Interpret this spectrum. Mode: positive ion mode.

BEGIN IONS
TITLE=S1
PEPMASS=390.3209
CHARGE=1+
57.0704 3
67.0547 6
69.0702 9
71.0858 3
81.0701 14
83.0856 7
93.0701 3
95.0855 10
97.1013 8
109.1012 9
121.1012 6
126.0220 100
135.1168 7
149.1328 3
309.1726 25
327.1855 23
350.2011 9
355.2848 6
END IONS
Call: Composition C21H44NO5+; not identified further. This scan alone may not settle the call. Some main peaks are unassigned, so the spectrum may be mixed. tR 6.7 min.

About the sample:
Sample origin: Mus musculus
Mass spectrometer: Q Exactive
Study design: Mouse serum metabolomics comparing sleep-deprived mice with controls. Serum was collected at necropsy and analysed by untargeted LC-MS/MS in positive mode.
Run details: strain: C57BL/6N; material: serum; extract: methanol-water (4:1); method: C18 reverse phase, positive mode, Q Exactive; health: healthy; treatment: control (no sleep deprivation)
Data set: ONR Primary - plasma
MassIVE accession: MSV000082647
